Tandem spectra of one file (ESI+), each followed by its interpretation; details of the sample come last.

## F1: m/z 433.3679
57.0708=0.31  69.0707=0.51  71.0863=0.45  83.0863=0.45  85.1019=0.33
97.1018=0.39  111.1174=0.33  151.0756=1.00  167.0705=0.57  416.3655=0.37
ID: Ion formula C28H49O3+; adduct and structure open. Likely class: Prenol lipids. A better scan would help confirm this. Eluted at 532 s.
Chance of each structure for C28H48O3 [M+H]+: beta-Tocopheryl quinone, CC1=CC(=O)C(C)=C(CCC(C)(O)CCCC(C)CCCC(C)CCCC(C)C)C1=O: 10%; CC1=C(C)C2(O)OC(C)(CCCC(C)CCCC(C)CCCC(C)C)CCC2=CC1=O: 10%; gamma-tocopherylquinone, CC1=C(C)C(=O)C(CCC(C)(O)CCCC(C)CCCC(C)CCCC(C)C)=CC1=O: 5%; not listed: 75%

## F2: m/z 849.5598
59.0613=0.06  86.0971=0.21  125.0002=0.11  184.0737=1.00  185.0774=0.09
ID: Small ions: 86.0971 C5H12N+, 59.0613 C2H7N2+. Formula: undetermined. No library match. Eluted at 560 s.

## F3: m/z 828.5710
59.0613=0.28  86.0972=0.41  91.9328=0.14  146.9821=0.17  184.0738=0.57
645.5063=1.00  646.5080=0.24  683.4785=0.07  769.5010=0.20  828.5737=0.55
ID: Neutral losses: C3H9N to 769.5010. Fragment formulas: 769.5010 C40H75NaO10P+, 146.9821 C2H5NaO4P+, 86.0972 C5H12N+. Tentatively the lipid PC 35:1;O2 (C43H84NO10P, [M+Na]+). Eluted at 456 s.

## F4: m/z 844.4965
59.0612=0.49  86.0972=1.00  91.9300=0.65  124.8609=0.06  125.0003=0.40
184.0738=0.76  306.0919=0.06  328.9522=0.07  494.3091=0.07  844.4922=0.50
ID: Small ions: 86.0972 C5H12N+, 59.0612 C2H7N2+. Formula: undetermined. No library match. Eluted at 361 s.

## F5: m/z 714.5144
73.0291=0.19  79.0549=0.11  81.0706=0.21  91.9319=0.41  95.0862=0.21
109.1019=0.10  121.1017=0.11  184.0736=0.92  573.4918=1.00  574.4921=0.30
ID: Small ions: 121.1017 C9H13+, 109.1019 C8H13+, 95.0862 C7H11+, 81.0706 C6H9+, 79.0549 C6H7+, 73.0291 C3H5O2+. Formula: undetermined. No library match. Eluted at 723 s.

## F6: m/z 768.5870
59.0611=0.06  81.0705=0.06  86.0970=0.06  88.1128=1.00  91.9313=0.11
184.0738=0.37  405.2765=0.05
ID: Best ion formula, uncertain: C44H83NO7P+. A better scan would help confirm this. Eluted at 683 s.

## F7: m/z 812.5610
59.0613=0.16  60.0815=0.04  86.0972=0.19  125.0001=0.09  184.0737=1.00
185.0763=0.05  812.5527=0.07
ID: Small ions: 86.0972 C5H12N+, 59.0613 C2H7N2+. Formula: undetermined. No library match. Eluted at 648 s.

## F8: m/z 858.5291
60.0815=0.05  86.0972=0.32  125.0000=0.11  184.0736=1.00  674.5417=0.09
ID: Small ions: 86.0972 C5H12N+, 60.0815 C3H10N+. Formula: undetermined. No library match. Eluted at 478 s.

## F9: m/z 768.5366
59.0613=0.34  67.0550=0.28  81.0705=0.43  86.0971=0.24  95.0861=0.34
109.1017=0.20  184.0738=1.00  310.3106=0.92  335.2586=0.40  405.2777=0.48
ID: Small ions: 109.1017 C8H13+, 95.0861 C7H11+, 86.0971 C5H12N+, 81.0705 C6H9+, 67.0550 C5H7+, 59.0613 C2H7N2+. Formula: undetermined. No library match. Eluted at 656 s.

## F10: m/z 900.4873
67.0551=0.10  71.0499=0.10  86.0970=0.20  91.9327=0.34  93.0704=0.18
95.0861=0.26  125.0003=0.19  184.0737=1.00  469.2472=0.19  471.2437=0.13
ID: Small ions: 95.0861 C7H11+, 93.0704 C7H9+, 86.0970 C5H12N+, 67.0551 C5H7+. Formula: undetermined. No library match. Eluted at 530 s.

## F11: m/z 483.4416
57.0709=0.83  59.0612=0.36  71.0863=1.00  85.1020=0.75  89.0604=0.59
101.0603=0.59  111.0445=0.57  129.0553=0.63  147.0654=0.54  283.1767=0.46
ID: Ion C30H59O4+, likely [M+H]+ of C30H58O4; structure open. Likely class: Fatty Acyls. Eluted at 455 s.
Chance of each structure for C30H58O4 [M+H]+: bis(10-methylundecyl) hexanedioate, CC(C)CCCCCCCCCOC(=O)CCCCC(=O)OCCCCCCCCCC(C)C: 7%; didodecyl hexanedioate, CCCCCCCCCCCCOC(=O)CCCCC(=O)OCCCCCCCCCCCC: 4%; not listed: 89%

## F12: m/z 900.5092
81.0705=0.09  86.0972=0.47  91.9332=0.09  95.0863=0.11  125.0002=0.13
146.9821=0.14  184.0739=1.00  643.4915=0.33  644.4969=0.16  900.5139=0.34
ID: Small ions: 95.0863 C7H11+, 86.0972 C5H12N+, 81.0705 C6H9+. Formula: undetermined. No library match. Eluted at 502 s.

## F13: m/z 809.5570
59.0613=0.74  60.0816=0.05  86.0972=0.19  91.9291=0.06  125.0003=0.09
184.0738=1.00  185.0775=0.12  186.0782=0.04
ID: Small ions: 86.0972 C5H12N+, 59.0613 C2H7N2+. Formula: undetermined. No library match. Eluted at 711 s.

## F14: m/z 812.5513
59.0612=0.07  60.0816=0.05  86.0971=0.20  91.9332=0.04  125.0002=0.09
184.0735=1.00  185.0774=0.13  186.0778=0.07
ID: Best ion formula, uncertain: C46H80NNaO7P+. Another ion of the same compound would help confirm this. Eluted at 727 s.

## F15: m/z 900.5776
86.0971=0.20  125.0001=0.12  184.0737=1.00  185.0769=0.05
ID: Best ion formula, uncertain: C49H84NNaO10P+. Another ion of the same compound would help confirm this. Eluted at 707 s.

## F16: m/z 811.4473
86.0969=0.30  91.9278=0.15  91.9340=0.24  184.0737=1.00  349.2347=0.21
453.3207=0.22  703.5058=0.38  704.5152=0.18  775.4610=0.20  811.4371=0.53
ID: Small ions: 86.0969 C5H12N+. Formula: undetermined. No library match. Eluted at 402 s.

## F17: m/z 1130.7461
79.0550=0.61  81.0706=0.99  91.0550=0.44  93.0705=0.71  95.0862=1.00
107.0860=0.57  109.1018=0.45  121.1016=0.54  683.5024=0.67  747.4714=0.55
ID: Small ions: 121.1016 C9H13+, 109.1018 C8H13+, 107.0860 C8H11+, 95.0862 C7H11+, 93.0705 C7H9+, 91.0550 C7H7+, 81.0706 C6H9+, 79.0550 C6H7+. Formula: undetermined. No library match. Eluted at 743 s.

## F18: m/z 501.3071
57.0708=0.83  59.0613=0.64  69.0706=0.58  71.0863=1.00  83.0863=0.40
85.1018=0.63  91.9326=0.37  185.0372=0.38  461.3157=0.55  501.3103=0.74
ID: Small ions: 85.1018 C6H13+, 83.0863 C6H11+, 71.0863 C5H11+, 69.0706 C5H9+, 59.0613 C2H7N2+, 57.0708 C4H9+. Formula: undetermined. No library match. Eluted at 607 s.

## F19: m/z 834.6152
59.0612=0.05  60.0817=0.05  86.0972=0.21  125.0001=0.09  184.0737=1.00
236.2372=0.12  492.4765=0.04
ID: Ion C45H89NO10P+, likely [M+H]+ of C45H88NO10P; structure open. Likely class: Glycerophospholipids. Eluted at 607 s.

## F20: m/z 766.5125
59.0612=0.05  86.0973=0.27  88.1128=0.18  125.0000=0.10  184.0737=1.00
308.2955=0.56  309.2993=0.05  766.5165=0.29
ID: Small ions: 88.1128 C5H14N+, 86.0973 C5H12N+, 59.0612 C2H7N2+. Formula: undetermined. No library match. Eluted at 559 s.

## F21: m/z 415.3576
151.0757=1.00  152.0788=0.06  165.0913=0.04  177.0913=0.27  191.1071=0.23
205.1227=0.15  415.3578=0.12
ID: Best ion formula, uncertain: C28H47O2+. Likely class: Prenol lipids. Eluted at 530 s.
Chance of each structure for C28H46O2 [M+H]+: CC(C)=CCCC(C)CCCC(C)CCCC1(C)CCc2cc(O)c(C)c(C)c2O1: 28%; CC(C)=CCCC(C)CCCC(C)CCCC1(C)CCc2c(C)c(O)cc(C)c2O1: 13%; not listed: 59%

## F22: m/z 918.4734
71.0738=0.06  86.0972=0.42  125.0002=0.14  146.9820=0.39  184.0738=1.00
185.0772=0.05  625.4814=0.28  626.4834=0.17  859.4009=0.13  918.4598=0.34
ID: Neutral losses: C3H9N to 859.4009. Small ions: 86.0972 C5H12N+. Formula: undetermined. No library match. Eluted at 663 s.

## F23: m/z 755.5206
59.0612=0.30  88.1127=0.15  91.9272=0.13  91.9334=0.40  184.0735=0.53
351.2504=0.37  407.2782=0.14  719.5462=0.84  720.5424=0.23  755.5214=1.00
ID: Neutral losses: HCl to 719.5462. Small ions: 88.1127 C5H14N+, 59.0612 C2H7N2+. Formula: undetermined. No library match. Eluted at 446 s.

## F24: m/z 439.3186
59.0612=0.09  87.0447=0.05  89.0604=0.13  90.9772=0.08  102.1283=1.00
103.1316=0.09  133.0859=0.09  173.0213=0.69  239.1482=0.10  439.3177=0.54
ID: Ion formula C27H44NaO3+; adduct and structure open. Another ion of the same compound would help confirm this. Eluted at 542 s.

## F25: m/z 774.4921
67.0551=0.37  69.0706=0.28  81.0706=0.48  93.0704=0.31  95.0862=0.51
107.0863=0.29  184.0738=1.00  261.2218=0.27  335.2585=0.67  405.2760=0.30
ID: Small ions: 107.0863 C8H11+, 95.0862 C7H11+, 93.0704 C7H9+, 81.0706 C6H9+, 69.0706 C5H9+, 67.0551 C5H7+. Formula: undetermined. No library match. Eluted at 722 s.

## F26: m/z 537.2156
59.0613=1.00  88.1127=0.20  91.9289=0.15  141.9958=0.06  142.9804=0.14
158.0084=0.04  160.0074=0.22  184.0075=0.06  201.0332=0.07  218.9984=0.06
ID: Small ions: 88.1127 C5H14N+, 59.0613 C2H7N2+. Formula: undetermined. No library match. Eluted at 360 s.

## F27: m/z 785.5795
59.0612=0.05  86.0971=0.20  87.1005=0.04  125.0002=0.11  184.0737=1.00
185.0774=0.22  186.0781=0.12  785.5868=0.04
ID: Best ion formula, uncertain: C43H82N2O8P+. Another ion of the same compound would help confirm this. Eluted at 718 s.

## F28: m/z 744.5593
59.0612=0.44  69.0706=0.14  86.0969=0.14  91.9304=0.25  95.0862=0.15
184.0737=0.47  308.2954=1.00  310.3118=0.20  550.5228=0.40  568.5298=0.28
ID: Neutral losses: C6H8O6 to 568.5298. Small ions: 95.0862 C7H11+, 86.0969 C5H12N+, 69.0706 C5H9+, 59.0612 C2H7N2+. Formula: undetermined. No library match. Eluted at 670 s.

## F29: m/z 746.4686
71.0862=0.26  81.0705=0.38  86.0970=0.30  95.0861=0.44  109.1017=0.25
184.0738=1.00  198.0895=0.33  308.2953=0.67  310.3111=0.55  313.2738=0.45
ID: Small ions: 109.1017 C8H13+, 95.0861 C7H11+, 86.0970 C5H12N+, 81.0705 C6H9+, 71.0862 C5H11+. Formula: undetermined. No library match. Eluted at 745 s.

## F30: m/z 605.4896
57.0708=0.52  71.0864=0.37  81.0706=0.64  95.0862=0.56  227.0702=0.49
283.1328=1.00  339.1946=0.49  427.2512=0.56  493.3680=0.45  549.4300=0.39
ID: Neutral losses: C4H8 to 549.4300. Small ions: 95.0862 C7H11+, 81.0706 C6H9+, 71.0864 C5H11+, 57.0708 C4H9+. Formula: undetermined. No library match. Eluted at 734 s.

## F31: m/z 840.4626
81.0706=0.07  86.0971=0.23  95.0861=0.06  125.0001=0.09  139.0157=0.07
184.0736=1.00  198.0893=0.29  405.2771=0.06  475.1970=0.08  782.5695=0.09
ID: Small ions: 95.0861 C7H11+, 86.0971 C5H12N+, 81.0706 C6H9+. Formula: undetermined. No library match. Eluted at 732 s.

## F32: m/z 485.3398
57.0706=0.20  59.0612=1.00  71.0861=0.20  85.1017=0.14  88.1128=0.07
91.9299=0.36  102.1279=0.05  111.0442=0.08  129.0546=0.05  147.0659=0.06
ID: Small ions: 102.1279 C6H16N+, 88.1128 C5H14N+, 85.1017 C6H13+, 71.0861 C5H11+, 59.0612 C2H7N2+, 57.0706 C4H9+. Formula: undetermined. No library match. Eluted at 597 s.

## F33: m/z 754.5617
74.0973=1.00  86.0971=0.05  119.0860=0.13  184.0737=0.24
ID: Small ions: 119.0860 C9H11+, 74.0973 C4H12N+. Formula: undetermined. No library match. Eluted at 671 s.

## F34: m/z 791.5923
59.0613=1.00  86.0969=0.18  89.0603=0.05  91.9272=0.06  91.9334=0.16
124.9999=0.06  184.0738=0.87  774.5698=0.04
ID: Best ion formula, uncertain: C42H84N2O9P+. Another ion of the same compound would help confirm this. Eluted at 418 s.

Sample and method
Organism: Homo sapiens
MS platform: Q-Exactive
Preparation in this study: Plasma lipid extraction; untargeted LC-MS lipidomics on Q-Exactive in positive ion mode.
Material: plasma
Method: positive mode LC-MS, Q-Exactive
Clinical group: early-stage lung cancer
Title: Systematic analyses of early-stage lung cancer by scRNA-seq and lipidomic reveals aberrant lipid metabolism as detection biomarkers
